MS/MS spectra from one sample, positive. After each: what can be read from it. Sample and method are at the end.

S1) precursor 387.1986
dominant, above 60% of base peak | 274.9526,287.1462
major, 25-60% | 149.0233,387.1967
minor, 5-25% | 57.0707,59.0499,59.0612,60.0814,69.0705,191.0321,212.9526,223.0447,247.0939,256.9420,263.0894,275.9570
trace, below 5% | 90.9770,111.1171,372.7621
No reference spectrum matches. Formula: undetermined. By mass alone: 149.0233 C8H5O3+, 69.0705 C5H9+, 60.0814 C3H10N+. Retention 1660 s.

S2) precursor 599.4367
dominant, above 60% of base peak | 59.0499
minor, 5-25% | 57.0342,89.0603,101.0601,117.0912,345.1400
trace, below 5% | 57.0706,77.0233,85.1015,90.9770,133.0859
[M+H]+ of C30H62O11; a weak lead is CC(O)COC(C)COC(C)COC(C)COC(C)COCC(C)OCC(C)OCC(C)OCC(C)OCC(C)O or something close to it. Class: Organooxygen compounds. (p = 0.52). Retention 1655 s.
Peaks: 57.0342: C3H5O+; 57.0706: C4H9+; 59.0499: C3H7O+; 77.0233: C2H5O3+; 85.1015: C6H13+; 89.0603: C4H9O2+; 101.0601: C5H9O2+; 117.0912: C6H13O2+; 133.0859: C6H13O3+; 345.1400: C12H25O11+
Candidates for C30H62O11 [M+H]+, with the chance of each: PPG (10), CC(O)COC(C)COC(C)COC(C)COC(C)COC(C)COC(C)COC(C)COC(C)COC(C)CO: 0.30; CC(O)COC(C)COC(C)COC(C)COC(C)COCC(C)OCC(C)OCC(C)OCC(C)OCC(C)O: 0.13; other: 0.57

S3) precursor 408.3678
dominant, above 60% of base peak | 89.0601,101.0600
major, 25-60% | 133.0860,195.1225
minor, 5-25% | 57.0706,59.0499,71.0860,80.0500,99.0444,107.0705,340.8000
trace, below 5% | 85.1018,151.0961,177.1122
Ion C22H50NO5+, likely [M+NH4]+ of C22H46O5; structure open. Class: Organooxygen compounds. (p = 0.90). Retention 1646 s.
Peaks: 57.0706: C4H9+; 59.0499: C3H7O+; 71.0860: C5H11+; 85.1018: C6H13+; 99.0444: C5H7O2+; 101.0600: C5H9O2+; 107.0705: C4H11O3+; 151.0961: C6H15O4+; 195.1225: C8H19O5+
Candidates for C22H46O5 [M+NH4]+, with the chance of each: 2-[2-[2-(2-tetradecoxyethoxy)ethoxy]ethoxy]ethanol, CCCCCCCCCCCCCCOCCOCCOCCOCCO: 0.45; other: 0.55

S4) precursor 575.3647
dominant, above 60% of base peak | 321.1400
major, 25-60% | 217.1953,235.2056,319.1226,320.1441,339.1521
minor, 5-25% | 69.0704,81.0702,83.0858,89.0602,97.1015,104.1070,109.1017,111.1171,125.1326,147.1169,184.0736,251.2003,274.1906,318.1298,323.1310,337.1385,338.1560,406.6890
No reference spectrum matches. Formula: undetermined. By mass alone: 147.1169 C11H15+, 125.1326 C9H17+, 111.1171 C8H15+, 109.1017 C8H13+, 104.1070 C5H14NO+, 97.1015 C7H13+, 89.0602 C4H9O2+, 83.0858 C6H11+, 81.0702 C6H9+, 69.0704 C5H9+. Retention 1644 s.

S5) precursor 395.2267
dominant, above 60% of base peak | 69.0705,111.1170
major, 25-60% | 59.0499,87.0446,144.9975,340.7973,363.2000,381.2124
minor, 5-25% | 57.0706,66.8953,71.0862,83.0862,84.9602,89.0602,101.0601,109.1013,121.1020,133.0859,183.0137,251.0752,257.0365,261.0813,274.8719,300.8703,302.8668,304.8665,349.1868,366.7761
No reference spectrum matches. Formula: undetermined. By mass alone: 133.0859 C6H13O3+, 121.1020 C9H13+, 111.1170 C8H15+, 109.1013 C8H13+, 101.0601 C5H9O2+, 89.0602 C4H9O2+, 87.0446 C4H7O2+, 83.0862 C6H11+, 71.0862 C5H11+, 69.0705 C5H9+. Retention 1645 s.

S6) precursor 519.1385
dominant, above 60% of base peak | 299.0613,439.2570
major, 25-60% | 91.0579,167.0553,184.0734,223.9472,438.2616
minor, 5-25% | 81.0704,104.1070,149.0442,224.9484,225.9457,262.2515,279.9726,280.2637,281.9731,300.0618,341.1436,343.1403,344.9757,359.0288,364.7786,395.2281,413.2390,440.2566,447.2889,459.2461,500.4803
Reads as siloxane background ion. A better scan would help confirm this. (p = 0.93). Retention 1645 s.

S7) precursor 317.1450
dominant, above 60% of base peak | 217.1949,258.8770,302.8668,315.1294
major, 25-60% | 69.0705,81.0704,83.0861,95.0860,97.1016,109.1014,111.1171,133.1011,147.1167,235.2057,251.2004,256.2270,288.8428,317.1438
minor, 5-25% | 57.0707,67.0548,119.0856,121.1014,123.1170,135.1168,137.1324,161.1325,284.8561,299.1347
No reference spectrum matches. Formula: undetermined. Neutral losses: H2O to 299.1347. By mass alone: 111.1171 C8H15+, 109.1014 C8H13+, 97.1016 C7H13+, 95.0860 C7H11+, 83.0861 C6H11+, 81.0704 C6H9+, 69.0705 C5H9+, 67.0548 C5H7+. Retention 1648 s.

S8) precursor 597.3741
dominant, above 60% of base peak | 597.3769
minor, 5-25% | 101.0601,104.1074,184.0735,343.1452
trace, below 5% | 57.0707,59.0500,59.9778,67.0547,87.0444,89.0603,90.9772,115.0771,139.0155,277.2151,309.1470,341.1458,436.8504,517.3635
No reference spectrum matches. Formula: undetermined. By mass alone: 104.1074 C5H14NO+, 101.0601 C5H9O2+, 89.0603 C4H9O2+, 87.0444 C4H7O2+, 67.0547 C5H7+. Retention 1658 s.

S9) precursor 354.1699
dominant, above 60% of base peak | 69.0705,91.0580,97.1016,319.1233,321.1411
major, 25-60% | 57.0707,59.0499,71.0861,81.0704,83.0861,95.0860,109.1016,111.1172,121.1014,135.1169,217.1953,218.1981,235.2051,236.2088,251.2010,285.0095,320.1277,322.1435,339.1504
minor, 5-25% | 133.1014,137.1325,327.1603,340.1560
Tentative composition C21H24NO4+. (p = 0.83). Retention 1643 s.
Peaks: 57.0707: C4H9+; 59.0499: C3H7O+; 69.0705: C5H9+; 71.0861: C5H11+; 81.0704: C6H9+; 83.0861: C6H11+; 95.0860: C7H11+; 97.1016: C7H13+; 109.1016: C8H13+; 111.1172: C8H15+; 121.1014: C9H13+; 133.1014: C10H13+; 135.1169: C10H15+; 137.1325: C10H17+; 327.1603: C20H23O4+ (loss of HCN); 340.1560: C20H22NO4+ (loss of CH2)

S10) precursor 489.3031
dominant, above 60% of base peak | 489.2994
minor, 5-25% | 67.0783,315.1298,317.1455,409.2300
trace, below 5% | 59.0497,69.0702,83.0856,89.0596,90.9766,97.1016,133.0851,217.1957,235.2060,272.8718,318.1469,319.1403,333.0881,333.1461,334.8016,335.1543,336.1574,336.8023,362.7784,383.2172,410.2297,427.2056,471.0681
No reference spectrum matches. Formula: undetermined. By mass alone: 97.1016 C7H13+, 89.0596 C4H9O2+, 83.0856 C6H11+, 69.0702 C5H9+, 59.0497 C3H7O+. Retention 1647 s.

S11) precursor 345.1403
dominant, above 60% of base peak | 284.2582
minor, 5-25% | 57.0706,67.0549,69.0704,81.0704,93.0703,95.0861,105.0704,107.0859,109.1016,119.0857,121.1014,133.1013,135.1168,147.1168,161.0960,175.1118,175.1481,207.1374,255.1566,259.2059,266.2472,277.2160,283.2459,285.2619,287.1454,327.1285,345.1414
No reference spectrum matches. Formula: undetermined. By mass alone: 161.0960 C11H13O+, 147.1168 C11H15+, 135.1168 C10H15+, 133.1013 C10H13+, 121.1014 C9H13+, 119.0857 C9H11+, 109.1016 C8H13+, 107.0859 C8H11+, 105.0704 C8H9+, 95.0861 C7H11+, 93.0703 C7H9+, 81.0704 C6H9+, 69.0704 C5H9+, 67.0549 C5H7+, 57.0706 C4H9+. Retention 1647 s.

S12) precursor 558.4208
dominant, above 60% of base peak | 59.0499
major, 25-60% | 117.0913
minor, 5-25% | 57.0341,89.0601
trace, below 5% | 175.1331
Tentatively PPG (9), CC(O)COC(C)COC(C)COC(C)COC(C)COC(C)COC(C)COC(C)COC(C)CO (C27H56O10, [M+NH4]+). Class: Organooxygen compounds. (p = 0.58). Retention 1655 s.
Peaks: 57.0341: C3H5O+; 59.0499: C3H7O+; 89.0601: C4H9O2+; 117.0913: C6H13O2+; 175.1331: C9H19O3+
Candidates for C27H56O10 [M+NH4]+, with the chance of each: PPG (9), CC(O)COC(C)COC(C)COC(C)COC(C)COC(C)COC(C)COC(C)COC(C)CO: 0.58; other: 0.42

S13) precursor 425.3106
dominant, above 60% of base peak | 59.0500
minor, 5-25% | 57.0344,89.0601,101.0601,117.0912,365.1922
Likely PPG (7), CC(O)COC(C)COC(C)COC(C)COC(C)COC(C)COC(C)CO (C21H44O8, [M+H]+). Class: Organooxygen compounds. (p = 0.72). Retention 1642 s.
Peaks: 57.0344: C3H5O+; 59.0500: C3H7O+; 89.0601: C4H9O2+ from *COC(C)CO; 101.0601: C5H9O2+; 117.0912: C6H13O2+
Candidates for C21H44O8 [M+H]+, with the chance of each: PPG (7), CC(O)COC(C)COC(C)COC(C)COC(C)COC(C)COC(C)CO: 0.72; other: 0.28

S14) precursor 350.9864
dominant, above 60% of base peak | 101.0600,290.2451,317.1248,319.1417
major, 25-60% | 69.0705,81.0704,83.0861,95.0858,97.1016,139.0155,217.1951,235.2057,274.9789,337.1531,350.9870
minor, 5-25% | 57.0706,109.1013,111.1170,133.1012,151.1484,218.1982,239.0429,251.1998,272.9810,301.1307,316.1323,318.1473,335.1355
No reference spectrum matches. Formula: undetermined. By mass alone: 133.1012 C10H13+, 111.1170 C8H15+, 109.1013 C8H13+, 101.0600 C5H9O2+, 97.1016 C7H13+, 95.0858 C7H11+, 83.0861 C6H11+, 81.0704 C6H9+, 69.0705 C5H9+. Retention 1654 s.

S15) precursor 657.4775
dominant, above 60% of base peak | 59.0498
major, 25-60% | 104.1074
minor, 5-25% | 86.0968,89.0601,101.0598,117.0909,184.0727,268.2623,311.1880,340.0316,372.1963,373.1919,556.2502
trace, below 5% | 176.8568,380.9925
Likely PPG (11), CC(O)COC(C)COC(C)COC(C)COC(C)COC(C)COC(C)COC(C)COC(C)COC(C)COC(C)CO (C33H68O12, [M+H]+). Class: Organooxygen compounds. A better scan would help confirm this. (p = 0.85). Retention 1650 s.
Peaks: 59.0498: C3H7O+; 89.0601: C4H9O2+ from *COC(C)CO; 101.0598: C5H9O2+; 117.0909: C6H13O2+
Candidates for C33H68O12 [M+H]+, with the chance of each: PPG (11), CC(O)COC(C)COC(C)COC(C)COC(C)COC(C)COC(C)COC(C)COC(C)COC(C)COC(C)CO: 0.85; other: 0.15

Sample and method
Organism or sample type: Bathymodiolus brooksi
Acquired on: Q Exactive
Study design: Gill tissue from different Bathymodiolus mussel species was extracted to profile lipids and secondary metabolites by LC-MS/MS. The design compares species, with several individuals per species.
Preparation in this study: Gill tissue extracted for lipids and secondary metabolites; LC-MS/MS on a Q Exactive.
Material: gill tissue
Dataset: Bathymodiolus comp
